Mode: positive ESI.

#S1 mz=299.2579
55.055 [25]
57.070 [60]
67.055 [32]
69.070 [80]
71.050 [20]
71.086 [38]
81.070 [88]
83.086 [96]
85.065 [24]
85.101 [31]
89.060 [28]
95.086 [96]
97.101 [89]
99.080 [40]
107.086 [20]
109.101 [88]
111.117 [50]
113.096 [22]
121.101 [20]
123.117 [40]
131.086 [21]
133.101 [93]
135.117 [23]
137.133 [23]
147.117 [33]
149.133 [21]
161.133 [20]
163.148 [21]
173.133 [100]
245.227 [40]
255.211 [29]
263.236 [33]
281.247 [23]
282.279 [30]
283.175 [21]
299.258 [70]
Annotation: The ion is C18H35O3+. tR 323 s.
Peaks: m/z 299.258 precursor; m/z 281.247 C18H33O2+; m/z 263.236 C18H31O+; m/z 245.227 C18H29+; m/z 163.148 C12H19+; m/z 161.133 C12H17+; m/z 149.133 C11H17+; m/z 147.117 C11H15+; m/z 137.133 C10H17+; m/z 135.117 C10H15+; m/z 133.101 C10H13+; m/z 131.086 C10H11+; m/z 123.117 C9H15+; m/z 121.101 C9H13+; m/z 113.096 C7H13O+; m/z 111.117 C8H15+; m/z 109.101 C8H13+; m/z 107.086 C8H11+; m/z 99.080 C6H11O+; m/z 97.101 C7H13+; m/z 95.086 C7H11+; m/z 85.101 C6H13+; m/z 85.065 C5H9O+; m/z 83.086 C6H11+; m/z 81.070 C6H9+; m/z 71.086 C5H11+; m/z 71.050 C4H7O+; m/z 69.070 C5H9+; m/z 67.055 C5H7+; m/z 57.070 C4H9+; m/z 55.055 C4H7+

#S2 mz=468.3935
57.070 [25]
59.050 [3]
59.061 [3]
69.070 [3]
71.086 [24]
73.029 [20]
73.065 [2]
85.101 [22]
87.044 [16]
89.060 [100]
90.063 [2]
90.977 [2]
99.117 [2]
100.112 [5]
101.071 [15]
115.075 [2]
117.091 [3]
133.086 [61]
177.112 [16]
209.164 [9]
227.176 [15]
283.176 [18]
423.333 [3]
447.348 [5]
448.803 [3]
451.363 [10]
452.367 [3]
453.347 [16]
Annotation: Tentatively Hexaethylene glycol monododecyl ether, CCCCCCCCCCCCOCCOCCOCCOCCOCCOCCO or a related isomer (C24H50O7, [M+NH4]+). Class: Organooxygen compounds. tR 327 s.
Candidates for C24H50O7 [M+NH4]+, with the chance of each: 0.54 Hexaethylene glycol monododecyl ether, CCCCCCCCCCCCOCCOCCOCCOCCOCCOCCO; 0.46 something else
Peaks: m/z 451.363 C24H51O7+; m/z 283.176 C12H27O7+; m/z 87.044 C4H7O2+; m/z 85.101 C6H13+; m/z 73.029 C3H5O2+; m/z 71.086 C5H11+; m/z 57.070 C4H9+

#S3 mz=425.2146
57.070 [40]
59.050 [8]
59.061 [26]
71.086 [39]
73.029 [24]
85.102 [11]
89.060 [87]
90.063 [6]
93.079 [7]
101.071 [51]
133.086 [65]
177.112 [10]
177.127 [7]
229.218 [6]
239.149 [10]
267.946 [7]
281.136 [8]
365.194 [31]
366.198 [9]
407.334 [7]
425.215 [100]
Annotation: Ion formula probably C20H34NaO8+. tR 329 s.
Peaks: m/z 425.215 precursor; m/z 365.194 C18H30NaO6+; m/z 239.149 C10H23O6+; m/z 229.218 C14H29O2+; m/z 177.112 C8H17O4+; m/z 133.086 C6H13O3+; m/z 89.060 C4H9O2+; m/z 85.102 C6H13+; m/z 73.029 C3H5O2+; m/z 71.086 C5H11+; m/z 59.050 C3H7O+; m/z 57.070 C4H9+

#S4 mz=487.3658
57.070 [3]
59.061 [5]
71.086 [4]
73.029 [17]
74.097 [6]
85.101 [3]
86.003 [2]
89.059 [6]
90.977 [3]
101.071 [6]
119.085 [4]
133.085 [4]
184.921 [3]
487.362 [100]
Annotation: Likely formula C25H52O7 ([M+Na]+, ion C25H52NaO7+). Class: Organooxygen compounds. Another ion of the same compound would help confirm this. tR 329 s.
Peaks: m/z 487.362 precursor; m/z 119.085 C9H11+; m/z 85.101 C6H13+; m/z 73.029 C3H5O2+; m/z 71.086 C5H11+; m/z 57.070 C4H9+

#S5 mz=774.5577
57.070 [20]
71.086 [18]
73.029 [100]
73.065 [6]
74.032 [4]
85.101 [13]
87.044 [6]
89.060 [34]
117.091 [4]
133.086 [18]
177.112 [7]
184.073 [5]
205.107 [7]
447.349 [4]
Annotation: Ion formula probably C38H80NO14+. tR 333 s.
Candidates for C38H76O14 [M+NH4]+, with the chance of each: 0.08 CCCCCCCCCCCCCOCCOCCOCCOCCOCCOCCOCCOCCOCCOCCOCCOCCOC=O (in silico); 0.04 CCCCCCCCCCCCCOCCOCCOCCOCCOCCOCCOCCOCCOCCOCCOCCOCCC(=O)O; 0.88 something else
Peaks: m/z 205.107 C9H17O5+; m/z 177.112 C8H17O4+; m/z 133.086 C6H13O3+; m/z 89.060 C4H9O2+; m/z 87.044 C4H7O2+; m/z 85.101 C6H13+; m/z 73.065 C4H9O+; m/z 73.029 C3H5O2+; m/z 71.086 C5H11+; m/z 57.070 C4H9+

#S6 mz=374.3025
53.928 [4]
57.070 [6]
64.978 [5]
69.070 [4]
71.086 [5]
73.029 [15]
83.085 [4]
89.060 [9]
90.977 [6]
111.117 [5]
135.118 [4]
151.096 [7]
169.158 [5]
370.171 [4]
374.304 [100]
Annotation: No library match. No formula scored well. Low-mass fragments fit 135.118 C10H15+, 111.117 C8H15+, 89.060 C4H9O2+, 83.085 C6H11+, 73.029 C3H5O2+, 71.086 C5H11+, 69.070 C5H9+, 57.070 C4H9+. Often a marker: 89.060 (polyethylene glycol unit); isomers are possible. tR 333 s.

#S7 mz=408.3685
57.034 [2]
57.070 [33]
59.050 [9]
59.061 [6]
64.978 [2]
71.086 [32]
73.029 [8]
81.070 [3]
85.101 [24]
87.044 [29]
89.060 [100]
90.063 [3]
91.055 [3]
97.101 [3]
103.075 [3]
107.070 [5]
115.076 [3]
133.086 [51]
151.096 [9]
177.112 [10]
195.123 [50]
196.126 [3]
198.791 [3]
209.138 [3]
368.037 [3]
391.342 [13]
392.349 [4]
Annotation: Tentatively 2-[2-[2-(2-tetradecoxyethoxy)ethoxy]ethoxy]ethanol, CCCCCCCCCCCCCCOCCOCCOCCOCCO or a related isomer (C22H46O5, [M+NH4]+). Class: Organooxygen compounds. tR 339 s.
Candidates for C22H46O5 [M+NH4]+, with the chance of each: 0.60 2-[2-[2-(2-tetradecoxyethoxy)ethoxy]ethoxy]ethanol, CCCCCCCCCCCCCCOCCOCCOCCOCCO; 0.40 something else
Peaks: m/z 391.342 C22H47O5+; m/z 195.123 C8H19O5+; m/z 151.096 C6H15O4+; m/z 107.070 C4H11O3+; m/z 87.044 C4H7O2+; m/z 85.101 C6H13+; m/z 73.029 C3H5O2+; m/z 71.086 C5H11+; m/z 59.050 C3H7O+; m/z 57.070 C4H9+

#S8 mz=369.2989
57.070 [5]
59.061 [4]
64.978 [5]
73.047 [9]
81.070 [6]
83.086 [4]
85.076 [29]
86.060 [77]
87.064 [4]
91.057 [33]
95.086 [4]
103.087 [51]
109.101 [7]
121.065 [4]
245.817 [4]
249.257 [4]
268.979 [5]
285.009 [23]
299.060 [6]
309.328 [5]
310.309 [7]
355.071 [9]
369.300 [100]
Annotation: The ion is C20H42NaO4+. Another ion of the same compound would help confirm this. Some main peaks are unassigned, so the spectrum may be mixed. tR 340 s.

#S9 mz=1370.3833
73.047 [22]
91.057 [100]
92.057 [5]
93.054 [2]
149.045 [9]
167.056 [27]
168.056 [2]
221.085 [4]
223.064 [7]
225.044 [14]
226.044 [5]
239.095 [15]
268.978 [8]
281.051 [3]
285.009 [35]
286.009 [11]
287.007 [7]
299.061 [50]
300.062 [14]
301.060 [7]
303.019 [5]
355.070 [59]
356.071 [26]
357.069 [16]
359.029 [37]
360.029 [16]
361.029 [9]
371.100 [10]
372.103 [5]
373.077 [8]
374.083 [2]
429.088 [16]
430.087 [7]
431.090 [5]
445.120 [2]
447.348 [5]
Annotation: Likely siloxane background ion. tR 343 s.

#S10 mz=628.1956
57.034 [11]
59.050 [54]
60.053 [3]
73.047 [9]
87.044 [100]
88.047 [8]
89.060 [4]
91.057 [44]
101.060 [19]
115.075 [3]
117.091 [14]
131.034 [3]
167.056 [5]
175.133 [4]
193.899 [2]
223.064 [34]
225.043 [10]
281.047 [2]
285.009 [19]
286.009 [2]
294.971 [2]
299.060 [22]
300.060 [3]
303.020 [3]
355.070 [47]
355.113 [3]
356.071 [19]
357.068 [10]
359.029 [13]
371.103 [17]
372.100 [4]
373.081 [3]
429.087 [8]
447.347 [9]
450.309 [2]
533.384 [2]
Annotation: Likely siloxane background ion. This scan alone may not settle the call. tR 347 s.

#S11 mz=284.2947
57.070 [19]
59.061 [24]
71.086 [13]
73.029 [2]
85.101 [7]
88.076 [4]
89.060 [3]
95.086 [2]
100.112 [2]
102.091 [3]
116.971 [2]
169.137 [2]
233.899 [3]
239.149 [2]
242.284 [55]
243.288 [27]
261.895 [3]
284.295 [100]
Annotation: Tentatively N-hexadecylacetamide, CCCCCCCCCCCCCCCCNC(C)=O or a related isomer (C18H37NO, [M+H]+). tR 348 s.
Candidates for C18H37NO [M+H]+, with the chance of each: 0.59 N-hexadecylacetamide, CCCCCCCCCCCCCCCCNC(C)=O; 0.41 something else
Peaks: m/z 284.295 precursor; m/z 242.284 C16H36N+; m/z 102.091 C5H12NO+; m/z 88.076 C4H10NO+; m/z 85.101 C6H13+; m/z 71.086 C5H11+; m/z 57.070 C4H9+

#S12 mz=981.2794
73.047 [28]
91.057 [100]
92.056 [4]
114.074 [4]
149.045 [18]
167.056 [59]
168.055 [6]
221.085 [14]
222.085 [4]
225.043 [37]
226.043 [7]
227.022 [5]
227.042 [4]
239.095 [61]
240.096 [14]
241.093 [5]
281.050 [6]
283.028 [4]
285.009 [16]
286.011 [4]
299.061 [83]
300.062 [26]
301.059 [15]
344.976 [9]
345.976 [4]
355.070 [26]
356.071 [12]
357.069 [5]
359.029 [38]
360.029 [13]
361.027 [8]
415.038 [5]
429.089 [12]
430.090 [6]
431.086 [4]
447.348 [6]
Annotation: Likely siloxane background ion. tR 353 s.

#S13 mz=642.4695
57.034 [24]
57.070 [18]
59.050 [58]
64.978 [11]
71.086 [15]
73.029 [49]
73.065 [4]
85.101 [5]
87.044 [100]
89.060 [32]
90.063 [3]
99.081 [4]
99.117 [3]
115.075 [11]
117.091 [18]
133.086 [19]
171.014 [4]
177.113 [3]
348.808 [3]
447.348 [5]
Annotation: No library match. No formula scored well. Low-mass fragments fit 89.060 C4H9O2+, 87.044 C4H7O2+, 85.101 C6H13+, 73.029 C3H5O2+, 71.086 C5H11+, 59.050 C3H7O+, 57.070 C4H9+, 57.034 C3H5O+. Often a marker: 89.060 (polyethylene glycol unit); isomers are possible. tR 356 s.

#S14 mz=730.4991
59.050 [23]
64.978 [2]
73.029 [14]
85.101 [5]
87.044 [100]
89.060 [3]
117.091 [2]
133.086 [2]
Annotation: Ion formula probably C35H72NO14+. tR 357 s.
Peaks: m/z 87.044 C4H7O2+; m/z 85.101 C6H13+; m/z 73.029 C3H5O2+; m/z 59.050 C3H7O+

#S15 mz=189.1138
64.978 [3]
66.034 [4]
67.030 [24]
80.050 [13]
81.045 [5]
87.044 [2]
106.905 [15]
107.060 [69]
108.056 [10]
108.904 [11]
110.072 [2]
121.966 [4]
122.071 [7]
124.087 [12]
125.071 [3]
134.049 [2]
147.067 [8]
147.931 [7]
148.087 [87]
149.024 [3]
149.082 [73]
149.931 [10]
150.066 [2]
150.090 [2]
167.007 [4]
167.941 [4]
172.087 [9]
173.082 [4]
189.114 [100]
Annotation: Ion formula probably C10H13N4+. tR 359 s.
Peaks: m/z 189.114 precursor; m/z 173.082 C9H9N4+; m/z 172.087 C10H10N3+; m/z 149.082 C7H9N4+; m/z 148.087 C8H10N3+; m/z 147.067 C7H7N4+; m/z 124.087 C6H10N3+; m/z 122.071 C6H8N3+; m/z 108.056 C5H6N3+; m/z 107.060 C6H7N2+; m/z 81.045 C4H5N2+; m/z 80.050 C5H6N+; m/z 67.030 C3H3N2+; m/z 66.034 C4H4N+

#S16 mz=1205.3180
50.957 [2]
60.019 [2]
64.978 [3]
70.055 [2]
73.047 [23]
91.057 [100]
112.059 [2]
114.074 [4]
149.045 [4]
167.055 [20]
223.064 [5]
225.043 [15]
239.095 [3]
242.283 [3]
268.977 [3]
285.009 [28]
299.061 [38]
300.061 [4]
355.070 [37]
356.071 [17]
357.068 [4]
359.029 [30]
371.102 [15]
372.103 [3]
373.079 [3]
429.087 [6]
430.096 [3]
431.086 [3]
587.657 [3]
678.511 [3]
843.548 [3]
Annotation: Likely siloxane background ion. tR 371 s.

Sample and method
MS platform: Q Exactive
This injection: method: C18 RP UHPLC, positive LC-MS/MS, Q Exactive; run type: blank
Project: Kulomo-related molecule 94NPD1
